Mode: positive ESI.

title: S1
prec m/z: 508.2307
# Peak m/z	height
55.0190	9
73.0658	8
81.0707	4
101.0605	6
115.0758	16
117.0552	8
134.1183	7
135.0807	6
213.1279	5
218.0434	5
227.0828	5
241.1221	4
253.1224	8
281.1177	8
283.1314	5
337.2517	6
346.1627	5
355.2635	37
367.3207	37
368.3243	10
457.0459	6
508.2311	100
Tentative composition C27H35NNaO7+. This ion alone may not settle the call. Confidence 0.62. Elutes at 11.7 min.
Peak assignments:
  55.0190 C3H3O+
  73.0658 C4H9O+
  81.0707 C6H9+
  101.0605 C5H9O2+
  115.0758 C6H11O2+
  117.0552 C5H9O3+
  134.1183 C6H16NO2+
  135.0807 C9H11O+
  213.1279 C15H17O+
  218.0434 C9H9NNaO4+
  253.1224 C17H17O2+
  281.1177 C18H17O3+
  283.1314 C16H20NaO3+
  346.1627 C17H25NNaO5+
  355.2635 C24H35O2+
  508.2311 C27H35NNaO7+ (precursor)

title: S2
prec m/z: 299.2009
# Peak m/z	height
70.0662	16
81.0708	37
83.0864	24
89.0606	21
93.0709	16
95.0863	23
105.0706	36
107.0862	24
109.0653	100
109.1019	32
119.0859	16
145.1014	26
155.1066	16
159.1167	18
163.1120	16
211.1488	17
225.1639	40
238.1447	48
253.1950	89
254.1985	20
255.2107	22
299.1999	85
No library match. No confident formula. By mass alone: 159.1167 C12H15+, 145.1014 C11H13+, 119.0859 C9H11+, 109.1019 C8H13+, 109.0653 C7H9O+, 107.0862 C8H11+, 105.0706 C8H9+, 95.0863 C7H11+, 93.0709 C7H9+, 89.0606 C4H9O2+, 83.0864 C6H11+, 81.0708 C6H9+. Possible markers: 89.0606 (polyethylene glycol unit). Elutes at 11.7 min.

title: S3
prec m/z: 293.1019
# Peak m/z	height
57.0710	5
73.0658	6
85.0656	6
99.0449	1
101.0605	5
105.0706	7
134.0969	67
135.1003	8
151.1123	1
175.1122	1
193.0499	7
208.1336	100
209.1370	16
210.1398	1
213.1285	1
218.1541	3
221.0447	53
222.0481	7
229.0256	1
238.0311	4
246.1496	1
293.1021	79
Tentative composition C15H17O6+. Some main peaks are unassigned, so the spectrum may be mixed. Elutes at 11.7 min.

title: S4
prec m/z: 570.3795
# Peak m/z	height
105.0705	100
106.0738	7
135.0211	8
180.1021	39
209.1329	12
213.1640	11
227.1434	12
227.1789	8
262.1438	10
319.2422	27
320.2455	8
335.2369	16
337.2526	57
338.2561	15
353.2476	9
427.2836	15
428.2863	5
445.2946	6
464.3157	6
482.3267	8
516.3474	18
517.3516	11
Tentatively COC(=O)C(Cc1ccccc1)NC(=O)CCC(C)C1CCC2C3C(O)CC4CC(O)CCC4(C)C3CC(O)C12C or a related isomer (C34H51NO6, [M+H]+). Confidence 0.51. Elutes at 11.6 min.
Chance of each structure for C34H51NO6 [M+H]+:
  COC(=O)C(Cc1ccccc1)NC(=O)CCC(C)C1CCC2C3C(O)CC4CC(O)CCC4(C)C3CC(O)C12C, p=0.14
  CC(CCC(=O)NCC(=O)OCCc1ccccc1)C1CCC2C3C(O)CC4CC(O)CCC4(C)C3CC(O)C12C (in silico), p=0.07
  not listed, p=0.79
Peak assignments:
  105.0705 C8H9+
  180.1021 C10H14NO2+
  209.1329 C16H17+
  213.1640 C16H21+
  227.1434 C16H19O+
  262.1438 C15H20NO3+
  319.2422 C24H31+
  335.2369 C24H31O+
  337.2526 C24H33O+
  353.2476 C24H33O2+
  445.2946 C27H41O5+
  482.3267 C30H44NO4+ loss of C4H8O2
  516.3474 C34H46NO3+ loss of 3 H2O

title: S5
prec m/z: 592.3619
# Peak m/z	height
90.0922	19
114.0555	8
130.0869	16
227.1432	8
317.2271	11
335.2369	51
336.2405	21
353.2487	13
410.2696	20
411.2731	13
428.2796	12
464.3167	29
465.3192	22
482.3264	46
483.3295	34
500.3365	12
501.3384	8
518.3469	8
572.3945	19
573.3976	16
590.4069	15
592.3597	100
C34H51NNaO6+; most likely C34H51NO6 as [M+Na]+. No structure assigned. Likely class: Steroids and steroid derivatives. This ion alone may not settle the call. Confidence 0.87. Elutes at 11.6 min.
Peak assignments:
  90.0922 C4H12NO+
  114.0555 C5H8NO2+
  130.0869 C6H12NO2+
  227.1432 C16H19O+
  317.2271 C24H29+
  353.2487 C24H33O2+
  411.2731 C21H40NaO6+
  465.3192 C25H46NaO6+
  500.3365 C28H47NNaO5+ loss of C6H4O
  501.3384 C34H45O3+ loss of H6NNaO3
  592.3597 C34H51NNaO6+ (precursor)

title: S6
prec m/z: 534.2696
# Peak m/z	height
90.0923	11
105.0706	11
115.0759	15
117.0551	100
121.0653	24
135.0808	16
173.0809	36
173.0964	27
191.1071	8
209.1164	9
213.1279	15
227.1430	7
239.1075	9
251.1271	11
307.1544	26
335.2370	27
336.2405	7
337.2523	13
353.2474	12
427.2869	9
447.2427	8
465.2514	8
Tentative composition C28H40NO9+. Confidence 0.65. Elutes at 11.6 min.
Peak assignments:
  105.0706 C8H9+
  115.0759 C6H11O2+
  117.0551 C5H9O3+
  121.0653 C8H9O+
  135.0808 C9H11O+
  173.0809 C8H13O4+
  173.0964 C12H13O+
  191.1071 C12H15O2+
  213.1279 C15H17O+
  227.1430 C16H19O+
  239.1075 C16H15O2+
  307.1544 C17H23O5+
  335.2370 C24H31O+
  353.2474 C24H33O2+
  427.2869 C27H39O4+
  465.2514 C25H37O8+ loss of C3H3NO

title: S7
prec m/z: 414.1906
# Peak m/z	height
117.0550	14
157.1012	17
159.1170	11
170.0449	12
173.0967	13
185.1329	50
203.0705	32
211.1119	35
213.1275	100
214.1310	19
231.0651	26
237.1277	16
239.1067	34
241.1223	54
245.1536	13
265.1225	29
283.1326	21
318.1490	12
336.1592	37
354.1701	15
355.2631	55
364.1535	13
C23H28NO6+; most likely C23H27NO6 as [M+H]+. No structure assigned. Confidence 0.82. Elutes at 11.6 min.
Peak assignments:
  117.0550 C5H9O3+
  157.1012 C12H13+
  159.1170 C12H15+
  170.0449 C7H8NO4+
  173.0967 C12H13O+
  185.1329 C14H17+
  203.0705 C12H11O3+
  211.1119 C15H15O+
  213.1275 C15H17O+
  231.0651 C13H11O4+
  237.1277 C17H17O+
  239.1067 C16H15O2+
  241.1223 C16H17O2+
  245.1536 C16H21O2+
  265.1225 C18H17O2+
  318.1490 C21H20NO2+ loss of C2H8O4
  336.1592 C21H22NO3+ loss of C2H6O3
  354.1701 C21H24NO4+ loss of C2H4O2

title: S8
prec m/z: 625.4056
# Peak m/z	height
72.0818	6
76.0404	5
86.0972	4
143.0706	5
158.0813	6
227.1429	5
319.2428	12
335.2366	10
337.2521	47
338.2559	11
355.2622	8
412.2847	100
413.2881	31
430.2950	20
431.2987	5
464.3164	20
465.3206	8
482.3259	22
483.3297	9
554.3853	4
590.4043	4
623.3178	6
C33H57N2O9+; most likely C33H53NO9 as [M+NH4]+. No structure assigned. This scan alone may not settle the call. Confidence 0.76. Elutes at 11.7 min.
Chance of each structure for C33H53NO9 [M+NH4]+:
  CC(CCC(=O)NCC(=O)O)C1CCC2C3C(O)CC4CC(OC(=O)CCCCCC(=O)O)CCC4(C)C3CC(O)C12C (in silico), p=0.15
  not listed, p=0.85
Peak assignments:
  72.0818 C4H10N+
  76.0404 C2H6NO2+
  86.0972 C5H12N+
  143.0706 C7H11O3+
  158.0813 C7H12NO3+
  227.1429 C16H19O+
  319.2428 C24H31+
  412.2847 C23H40O6+•
  430.2950 C26H40NO4+
  464.3164 C30H42NO3+
  482.3259 C27H46O7+•

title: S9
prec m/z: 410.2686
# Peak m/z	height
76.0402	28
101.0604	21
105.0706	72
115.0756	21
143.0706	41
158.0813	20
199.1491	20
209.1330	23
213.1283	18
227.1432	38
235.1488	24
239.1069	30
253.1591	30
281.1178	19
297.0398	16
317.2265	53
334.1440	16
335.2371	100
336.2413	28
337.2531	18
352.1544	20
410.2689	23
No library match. Tentative formulas, best first: C26H36NO3+, score 0.81. If right, neutral C26H35NO3, [M+H]+. Assuming C26H36NO3+: peaks explained: 337.2531 C24H33O+, 335.2371 C24H31O+, 317.2265 C24H29+, 281.1178 C18H17O3+, 253.1591 C18H21O+, 239.1069 C16H15O2+, 235.1488 C18H19+, 227.1432 C16H19O+, 213.1283 C15H17O+, 209.1330 C16H17+, 199.1491 C15H19+, 158.0813 C7H12NO3+, 143.0706 C7H11O3+, 115.0756 C6H11O2+, 105.0706 C8H9+, 101.0604 C5H9O2+, 76.0402 C2H6NO2+. Neutral losses: C2H5NO2 to 335.2371. Elutes at 11.6 min.

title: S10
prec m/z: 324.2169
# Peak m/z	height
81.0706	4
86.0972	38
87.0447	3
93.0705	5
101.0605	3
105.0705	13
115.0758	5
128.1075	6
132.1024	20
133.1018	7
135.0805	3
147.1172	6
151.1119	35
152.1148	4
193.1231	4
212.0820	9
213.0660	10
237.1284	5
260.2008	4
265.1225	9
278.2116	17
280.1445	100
Composition C18H30NO4+; not identified further. Likely class: Carboxylic acids and derivatives. Confidence 1.00. Elutes at 11.7 min.
Peak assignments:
  86.0972 C5H12N+
  93.0705 C7H9+
  105.0705 C8H9+
  115.0758 C6H11O2+
  128.1075 C7H14NO+
  132.1024 C6H14NO2+
  133.1018 C10H13+
  147.1172 C11H15+
  151.1119 C10H15O+
  278.2116 C17H28NO2+ loss of CH2O2

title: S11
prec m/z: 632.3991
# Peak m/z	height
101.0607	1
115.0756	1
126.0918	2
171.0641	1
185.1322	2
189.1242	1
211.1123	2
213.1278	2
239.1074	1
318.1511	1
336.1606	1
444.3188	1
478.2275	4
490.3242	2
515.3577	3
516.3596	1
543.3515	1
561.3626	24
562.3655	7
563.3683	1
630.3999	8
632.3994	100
C31H55N5NaO7+; most likely C31H55N5O7 as [M+Na]+. No structure assigned. This ion alone may not settle the call. Confidence 0.76. Elutes at 11.7 min.
Peak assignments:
  101.0607 C5H9O2+
  115.0756 C6H11O2+
  126.0918 C7H12NO+
  185.1322 C14H17+
  189.1242 C8H17N2O3+
  211.1123 C15H15O+
  213.1278 C15H17O+
  239.1074 C16H15O2+
  318.1511 C21H20NO2+
  336.1606 C21H22NO3+
  478.2275 C20H33N5NaO7+
  515.3577 C27H48N4NaO4+
  543.3515 C28H48N4NaO5+ loss of C3H7NO2
  561.3626 C28H50N4NaO6+ loss of C3H5NO
  632.3994 C31H55N5NaO7+ (precursor)

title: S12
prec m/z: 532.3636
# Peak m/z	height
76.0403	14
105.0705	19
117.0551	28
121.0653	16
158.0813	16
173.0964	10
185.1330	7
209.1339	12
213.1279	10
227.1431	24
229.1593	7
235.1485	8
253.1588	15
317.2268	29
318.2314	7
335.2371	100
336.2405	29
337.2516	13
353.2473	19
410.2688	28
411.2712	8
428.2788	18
Tentative composition C31H50NO6+. Confidence 0.51. Elutes at 11.6 min.
Peak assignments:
  76.0403 C2H6NO2+
  105.0705 C8H9+
  117.0551 C5H9O3+
  121.0653 C8H9O+
  158.0813 C7H12NO3+
  173.0964 C12H13O+
  185.1330 C14H17+
  209.1339 C16H17+
  213.1279 C15H17O+
  227.1431 C16H19O+
  229.1593 C16H21O+
  235.1485 C18H19+
  253.1588 C18H21O+
  353.2473 C24H33O2+
  410.2688 C23H38O6+•

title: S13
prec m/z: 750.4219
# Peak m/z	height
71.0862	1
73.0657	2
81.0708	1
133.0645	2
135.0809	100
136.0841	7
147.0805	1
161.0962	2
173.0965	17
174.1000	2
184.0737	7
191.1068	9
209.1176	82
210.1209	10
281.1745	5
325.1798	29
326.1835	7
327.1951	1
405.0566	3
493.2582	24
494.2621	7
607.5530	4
Tentatively CC(C)(c1ccc(OCC(O)CO)cc1)c1ccc(OCC(O)CCCC(O)COc2ccc(C(C)(C)c3ccc(OCC(O)CO)cc3)cc2)cc1 or a related isomer (C43H56O10, [M+NH4]+). Confidence 0.51. Elutes at 11.6 min.
Peak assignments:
  135.0809 C9H11O+
  173.0965 C12H13O+
  191.1068 C12H15O2+
  209.1176 C12H17O3+
  281.1745 C16H25O4+
  325.1798 C21H25O3+
  493.2582 C30H37O6+

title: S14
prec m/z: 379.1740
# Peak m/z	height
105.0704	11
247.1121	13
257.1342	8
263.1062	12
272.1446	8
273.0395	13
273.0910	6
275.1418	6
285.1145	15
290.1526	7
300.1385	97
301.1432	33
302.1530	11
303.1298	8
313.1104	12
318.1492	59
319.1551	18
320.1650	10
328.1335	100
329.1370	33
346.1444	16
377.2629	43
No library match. No confident formula. By mass alone: 105.0704 C8H9+. Elutes at 11.7 min.

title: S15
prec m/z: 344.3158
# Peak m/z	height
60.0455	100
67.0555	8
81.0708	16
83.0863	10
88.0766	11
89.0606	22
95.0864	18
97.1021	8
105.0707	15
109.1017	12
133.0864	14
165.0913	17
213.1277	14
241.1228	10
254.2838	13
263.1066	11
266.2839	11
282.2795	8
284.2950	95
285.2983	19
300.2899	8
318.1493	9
C20H42NO3+; most likely C20H41NO3 as [M+H]+. No structure assigned. Confidence 0.77. Elutes at 11.7 min.
Peak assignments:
  60.0455 C2H6NO+
  67.0555 C5H7+
  81.0708 C6H9+
  83.0863 C6H11+
  88.0766 C4H10NO+
  95.0864 C7H11+
  97.1021 C7H13+
  105.0707 C8H9+
  109.1017 C8H13+
  282.2795 C18H36NO+ loss of C2H6O2
  284.2950 C18H38NO+ loss of C2H4O2
  300.2899 C18H38NO2+ loss of C2H4O

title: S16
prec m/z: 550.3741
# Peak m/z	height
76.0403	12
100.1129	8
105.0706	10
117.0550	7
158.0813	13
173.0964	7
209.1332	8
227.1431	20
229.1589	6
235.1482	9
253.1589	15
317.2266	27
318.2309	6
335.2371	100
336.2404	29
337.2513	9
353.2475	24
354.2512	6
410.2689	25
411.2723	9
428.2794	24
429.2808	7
C31H52NO7+; most likely C31H51NO7 as [M+H]+. No structure assigned. Some main peaks are unassigned, so the spectrum may be mixed. Elutes at 11.6 min.

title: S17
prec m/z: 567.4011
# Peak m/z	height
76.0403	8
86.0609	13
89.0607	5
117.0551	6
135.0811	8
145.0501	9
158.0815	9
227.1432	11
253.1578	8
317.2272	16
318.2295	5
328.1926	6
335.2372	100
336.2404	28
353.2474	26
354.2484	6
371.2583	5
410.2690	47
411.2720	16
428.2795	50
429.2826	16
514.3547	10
C31H55N2O7+; most likely C31H51NO7 as [M+NH4]+. No structure assigned. Elutes at 11.6 min.

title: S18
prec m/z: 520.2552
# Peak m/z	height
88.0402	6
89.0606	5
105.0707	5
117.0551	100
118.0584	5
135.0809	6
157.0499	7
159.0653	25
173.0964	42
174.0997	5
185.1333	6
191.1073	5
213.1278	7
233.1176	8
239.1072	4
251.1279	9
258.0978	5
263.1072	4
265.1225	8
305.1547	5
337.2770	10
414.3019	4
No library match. Tentative formulas, best first: C27H38NO9+, score 0.18. By mass alone: 135.0809 C9H11O+, 117.0551 C5H9O3+, 105.0707 C8H9+, 89.0606 C4H9O2+, 88.0402 C3H6NO2+. Elutes at 11.7 min.

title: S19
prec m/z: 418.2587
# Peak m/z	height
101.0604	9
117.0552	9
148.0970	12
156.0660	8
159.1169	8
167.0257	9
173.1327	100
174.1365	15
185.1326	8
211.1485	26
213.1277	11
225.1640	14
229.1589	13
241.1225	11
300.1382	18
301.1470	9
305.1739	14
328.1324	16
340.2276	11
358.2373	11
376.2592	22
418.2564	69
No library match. No confident formula. By mass alone: 173.1327 C13H17+, 159.1169 C12H15+, 156.0660 C7H10NO3+, 148.0970 C6H14NO3+, 117.0552 C5H9O3+, 101.0604 C5H9O2+. Elutes at 11.7 min.

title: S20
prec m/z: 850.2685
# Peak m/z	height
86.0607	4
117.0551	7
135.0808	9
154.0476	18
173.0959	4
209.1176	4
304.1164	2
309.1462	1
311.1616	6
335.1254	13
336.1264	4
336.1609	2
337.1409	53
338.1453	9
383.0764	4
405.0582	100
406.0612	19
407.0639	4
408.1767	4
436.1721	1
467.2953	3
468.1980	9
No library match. No confident formula. By mass alone: 135.0808 C9H11O+, 117.0551 C5H9O3+. Elutes at 11.6 min.

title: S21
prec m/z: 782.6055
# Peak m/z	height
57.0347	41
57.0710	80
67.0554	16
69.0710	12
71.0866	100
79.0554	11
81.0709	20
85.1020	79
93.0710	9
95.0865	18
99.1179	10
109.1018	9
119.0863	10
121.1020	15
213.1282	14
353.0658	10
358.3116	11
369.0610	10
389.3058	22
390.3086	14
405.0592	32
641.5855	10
Tentative composition C45H85NO7P+. Confidence 0.78. Elutes at 11.7 min.
Peak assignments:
  57.0347 C3H5O+
  57.0710 C4H9+
  67.0554 C5H7+
  69.0710 C5H9+
  71.0866 C5H11+
  79.0554 C6H7+
  81.0709 C6H9+
  85.1020 C6H13+
  93.0710 C7H9+
  95.0865 C7H11+
  99.1179 C7H15+
  109.1018 C8H13+
  119.0863 C9H11+
  121.1020 C9H13+
  213.1282 C15H17O+
  358.3116 C24H40NO+
  389.3058 C25H41O3+

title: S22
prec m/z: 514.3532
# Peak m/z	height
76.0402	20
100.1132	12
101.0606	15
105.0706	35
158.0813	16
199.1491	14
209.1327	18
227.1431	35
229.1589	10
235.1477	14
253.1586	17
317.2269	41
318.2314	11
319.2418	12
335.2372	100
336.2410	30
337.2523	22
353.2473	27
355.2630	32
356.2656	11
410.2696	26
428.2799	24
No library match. No confident formula. By mass alone: 105.0706 C8H9+, 101.0606 C5H9O2+, 76.0402 C2H6NO2+. Elutes at 11.6 min.

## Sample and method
Sample origin: Fusarium fujikuroi
Instrument: Q Exactive
Medium: low-nitrogen ICI medium (6 mM NH4NO3)
Material: culture extract
Treatment: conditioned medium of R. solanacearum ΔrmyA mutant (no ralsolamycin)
Project: Fusarium
Repository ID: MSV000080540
